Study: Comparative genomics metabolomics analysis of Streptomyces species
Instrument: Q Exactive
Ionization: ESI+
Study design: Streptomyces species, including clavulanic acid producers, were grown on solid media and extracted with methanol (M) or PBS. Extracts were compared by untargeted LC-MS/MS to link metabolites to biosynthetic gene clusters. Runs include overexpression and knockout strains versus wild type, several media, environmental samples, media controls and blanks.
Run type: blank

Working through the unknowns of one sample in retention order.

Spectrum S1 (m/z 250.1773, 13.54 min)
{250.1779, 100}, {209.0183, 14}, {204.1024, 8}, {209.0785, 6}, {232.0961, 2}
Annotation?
Tentative composition C13H25NNaO2+. Another ion of the same compound would help confirm this.

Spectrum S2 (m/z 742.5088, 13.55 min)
{125.0963, 100} (C8H13O+), {107.0859, 81} (C8H11+), {149.0961, 79} (C10H13O+), {657.4373, 51} (C39H61O8+), {153.0909, 43} (C9H13O2+), {123.0807, 40} (C8H11O+), {167.1066, 33} (C10H15O2+), {675.4455, 31}, {95.0860, 30} (C7H11+), {81.0704, 24} (C6H9+), {742.5110, 24} (C40H72NO11+ (precursor)), {461.3250, 23}, {93.0705, 22} (C7H9+), {109.1013, 20} (C8H13+), {109.0652, 20} (C7H9O+), {265.1797, 20} (C16H25O3+), {121.1016, 19} (C9H13+), {639.4288, 18} (C39H59O7+), {135.0806, 17} (C9H11O+), {133.1013, 16} (C10H13+), {159.1167, 16} (C12H15+), {449.2871, 16}, {119.0857, 15} (C9H11+), {171.1017, 15} (C9H15O3+), {601.5176, 15}, {137.0957, 14} (C9H13O+), {247.1698, 13} (C16H23O2+), {207.1380, 13} (C13H19O2+), {197.1174, 12} (C11H17O3+), {161.1326, 12} (C12H17+), {83.0860, 11} (C6H11+), {163.1117, 11} (C11H15O+), {105.0703, 11} (C8H9+), {111.0806, 10} (C7H11O+), {141.0910, 10} (C8H13O2+), {139.1118, 10} (C9H15O+)
Identity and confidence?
[M+NH4]+ of C40H68O11; best candidate, uncertain: Nigericin, COC1CC(CC2CCC(C)C(C(C)C(=O)O)O2)OC2(OC(C)(C3CCC(C)(C4OC(C5OC(O)(CO)C(C)CC5C)CC4C)O3)CC2C)C1C. (p = 0.53).
Candidates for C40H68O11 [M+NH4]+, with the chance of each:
0.53 Nigericin, COC1CC(CC2CCC(C)C(C(C)C(=O)O)O2)OC2(OC(C)(C3CCC(C)(C4OC(C5OC(O)(CO)C(C)CC5C)CC4C)O3)CC2C)C1C
0.12 Abierixin, COC1CC(CC(O)CCC(C)C=C(C)C(=O)O)OC2(OC(C)(C3CCC(C)(C4OC(C5OC(O)(CO)C(C)CC5C)CC4C)O3)CC2C)C1C
0.04 CC1CC(C)C(O)(CO)OC1C1CC(C)C(C2(C)CCC(C3(C)CC(C)C4(OC(CC5CCC(C)C(C(C)C(=O)O)O5)CC(CO)C4C)O3)O2)O1
0.31 not listed

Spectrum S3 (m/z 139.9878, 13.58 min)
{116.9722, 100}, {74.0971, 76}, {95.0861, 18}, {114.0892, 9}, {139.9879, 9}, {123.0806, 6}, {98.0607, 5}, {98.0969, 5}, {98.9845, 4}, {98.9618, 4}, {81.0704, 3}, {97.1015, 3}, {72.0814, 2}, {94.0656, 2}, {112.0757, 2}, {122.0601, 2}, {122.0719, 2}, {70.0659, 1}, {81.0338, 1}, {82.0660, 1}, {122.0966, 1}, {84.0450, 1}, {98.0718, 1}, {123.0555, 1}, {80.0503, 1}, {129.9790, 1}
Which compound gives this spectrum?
Reads as inorganic or metal-containing ion. This scan alone may not settle the call. (p = 0.78)

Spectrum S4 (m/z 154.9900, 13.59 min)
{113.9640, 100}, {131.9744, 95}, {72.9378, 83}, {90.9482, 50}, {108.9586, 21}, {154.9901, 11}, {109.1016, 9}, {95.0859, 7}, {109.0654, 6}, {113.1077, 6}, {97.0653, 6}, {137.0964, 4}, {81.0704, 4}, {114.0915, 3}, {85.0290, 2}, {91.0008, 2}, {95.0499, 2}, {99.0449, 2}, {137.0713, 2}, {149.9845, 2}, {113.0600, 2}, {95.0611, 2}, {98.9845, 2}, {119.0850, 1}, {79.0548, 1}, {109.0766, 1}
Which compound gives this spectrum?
Reads as inorganic or metal-containing ion. (p = 0.80)

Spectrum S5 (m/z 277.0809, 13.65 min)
{134.9819, 100} (CH5NaO4P+), {143.1067, 43} (C8H15O2+), {187.0866, 16}, {277.0798, 9} (C9H19NaO6P+ (precursor)), {125.0964, 6} (C8H13O+), {107.0860, 6} (C8H11+), {259.0706, 4} (C9H17NaO5P+), {71.0499, 3}, {209.0197, 3}, {109.1012, 3}, {95.0859, 3}, {81.0707, 2}, {121.1017, 2}, {91.0548, 2}, {85.0653, 2}, {254.9314, 2}, {104.9224, 2}, {188.9095, 2}
Annotation?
Likely formula C9H19O6P ([M+Na]+, ion C9H19NaO6P+). (p = 0.82)

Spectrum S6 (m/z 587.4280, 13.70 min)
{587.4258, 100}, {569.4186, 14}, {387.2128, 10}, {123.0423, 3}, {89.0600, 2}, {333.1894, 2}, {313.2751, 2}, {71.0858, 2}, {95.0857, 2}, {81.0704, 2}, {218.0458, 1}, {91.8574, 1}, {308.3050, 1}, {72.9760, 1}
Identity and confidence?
Losses from the precursor: H2O to 569.4186. By mass alone: 95.0857 C7H11+, 89.0600 C4H9O2+, 81.0704 C6H9+, 71.0858 C5H11+. Ranked ion formulas (unconfirmed): C31H59N2O8+ 0.29. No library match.

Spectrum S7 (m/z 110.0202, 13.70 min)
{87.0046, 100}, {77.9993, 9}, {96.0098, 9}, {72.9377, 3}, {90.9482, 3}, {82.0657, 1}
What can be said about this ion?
Reads as magnesium adduct ion (MgC2H4N3O+). This scan alone may not settle the call. (p = 0.90)

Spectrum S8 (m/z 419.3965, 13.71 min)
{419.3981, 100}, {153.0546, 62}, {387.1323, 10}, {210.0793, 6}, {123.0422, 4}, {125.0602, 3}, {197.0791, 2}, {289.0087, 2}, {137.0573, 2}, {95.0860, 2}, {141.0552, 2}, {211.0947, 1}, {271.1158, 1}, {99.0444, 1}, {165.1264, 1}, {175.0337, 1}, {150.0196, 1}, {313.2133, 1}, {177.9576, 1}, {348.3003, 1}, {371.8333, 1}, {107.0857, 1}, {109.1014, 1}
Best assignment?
Composition C25H52N2NaO+; not identified further. Another ion of the same compound would help confirm this.

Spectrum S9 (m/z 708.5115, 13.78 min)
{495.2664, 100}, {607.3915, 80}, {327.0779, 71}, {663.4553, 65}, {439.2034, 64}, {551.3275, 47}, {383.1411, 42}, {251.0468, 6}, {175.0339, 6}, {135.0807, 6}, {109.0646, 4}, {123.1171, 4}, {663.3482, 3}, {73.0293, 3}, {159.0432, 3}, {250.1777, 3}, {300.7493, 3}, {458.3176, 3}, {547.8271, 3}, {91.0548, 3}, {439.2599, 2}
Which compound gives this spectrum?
Losses from the precursor: C2H7N to 663.4553. By mass alone: 135.0807 C9H11O+. No confident formula. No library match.

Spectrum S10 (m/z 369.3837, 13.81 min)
{130.1592, 100} (C8H20N+), {369.3841, 44} (C23H49N2O+ (precursor)), {74.0971, 10} (C4H12N+), {156.1384, 7} (C9H18NO+), {175.0342, 2}, {209.0779, 2}, {123.0421, 2}, {100.0762, 2}
What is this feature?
Likely formula C23H48N2O ([M+H]+, ion C23H49N2O+). Likely class: Organic carbonic acids and derivatives. (p = 0.86).
Candidates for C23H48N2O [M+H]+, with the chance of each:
0.14 CCCCCCCCCCCCCCNC(=O)N(CCCC)CCCC (in silico)
0.86 not listed

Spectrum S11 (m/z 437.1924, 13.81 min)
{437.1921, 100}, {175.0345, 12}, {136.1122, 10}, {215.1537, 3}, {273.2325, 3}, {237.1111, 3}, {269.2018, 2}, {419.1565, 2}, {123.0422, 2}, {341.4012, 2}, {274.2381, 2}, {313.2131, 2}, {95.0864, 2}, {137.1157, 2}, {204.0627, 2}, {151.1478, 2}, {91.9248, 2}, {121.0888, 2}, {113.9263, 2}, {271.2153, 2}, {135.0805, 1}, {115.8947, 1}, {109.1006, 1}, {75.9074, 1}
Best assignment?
By mass alone: 136.1122 C9H14N+, 135.0805 C9H11O+. No confident formula. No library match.

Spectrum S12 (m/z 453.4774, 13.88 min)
{453.4776, 100} (C29H61N2O+ (precursor)), {214.2528, 14} (C14H32N+), {71.0862, 13} (C5H11+), {186.2217, 10} (C12H28N+), {85.1018, 9} (C6H13+), {242.2841, 7} (C16H36N+), {385.3198, 6}, {161.0710, 2}, {144.0680, 2}, {209.0783, 1}, {346.2011, 1}, {302.7488, 1}, {143.0614, 1}, {280.3007, 1} (C19H38N+), {97.1013, 1} (C7H13+), {81.0002, 1}, {92.0118, 1}, {75.0590, 1}, {74.0544, 1}
Annotation?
[M+H]+ of C29H60N2O; a weak lead is 1-dodecyl-3-hexadecylurea, CCCCCCCCCCCCCCCCNC(=O)NCCCCCCCCCCCC or something close to it. Likely class: Organic carbonic acids and derivatives. (p = 0.70).
Candidates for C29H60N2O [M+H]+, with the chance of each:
0.70 1-dodecyl-3-hexadecylurea, CCCCCCCCCCCCCCCCNC(=O)NCCCCCCCCCCCC
0.30 not listed

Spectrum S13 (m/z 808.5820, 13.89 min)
{146.9818, 100} (C2H5NaO4P+), {86.0970, 54} (C5H12N+), {625.5164, 53}, {808.5866, 45} (C44H84NNaO8P+ (precursor)), {749.5071, 35}, {95.0861, 15} (C7H11+), {81.0706, 13} (C6H9+), {83.0860, 11} (C6H11+), {603.5306, 10}, {121.1012, 9} (C9H13+), {97.1018, 8} (C7H13+), {71.0737, 8}, {109.1017, 7} (C8H13+), {93.0704, 6} (C7H9+), {79.0550, 5} (C6H7+), {107.0860, 5} (C8H11+), {135.1170, 4}, {744.4268, 3}, {339.2866, 3}, {218.2197, 3}, {403.8569, 3}, {111.1174, 3}, {764.3477, 3}, {458.2625, 3}, {117.1153, 3}, {298.3445, 3}, {225.0609, 3}, {98.0336, 3}, {79.9802, 2}, {72.0708, 2}
Which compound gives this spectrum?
Likely formula C44H84NO8P ([M+Na]+, ion C44H84NNaO8P+). Likely class: Glycerophospholipids. (p = 0.70)

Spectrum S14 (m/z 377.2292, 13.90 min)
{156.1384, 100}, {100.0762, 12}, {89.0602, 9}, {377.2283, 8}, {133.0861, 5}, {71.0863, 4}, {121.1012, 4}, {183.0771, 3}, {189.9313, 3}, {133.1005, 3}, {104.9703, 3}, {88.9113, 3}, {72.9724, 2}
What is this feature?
By mass alone: 156.1384 C9H18NO+, 100.0762 C5H10NO+, 89.0602 C4H9O2+. Ranked ion formulas (unconfirmed): C17H33N2O7+ 0.09. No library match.

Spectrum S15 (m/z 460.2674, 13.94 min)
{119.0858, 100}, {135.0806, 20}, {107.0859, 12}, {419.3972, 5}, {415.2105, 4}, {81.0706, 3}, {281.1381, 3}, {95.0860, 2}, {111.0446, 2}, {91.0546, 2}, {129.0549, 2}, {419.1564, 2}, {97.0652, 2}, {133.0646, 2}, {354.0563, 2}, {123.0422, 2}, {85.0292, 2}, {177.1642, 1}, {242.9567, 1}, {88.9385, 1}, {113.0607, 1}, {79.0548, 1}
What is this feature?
By mass alone: 135.0806 C9H11O+, 119.0858 C9H11+, 107.0859 C8H11+. Ranked ion formulas (unconfirmed): C24H39NNaO6+ 0.08. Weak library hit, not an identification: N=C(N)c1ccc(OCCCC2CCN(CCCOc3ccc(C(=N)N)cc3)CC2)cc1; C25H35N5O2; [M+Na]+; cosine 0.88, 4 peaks.
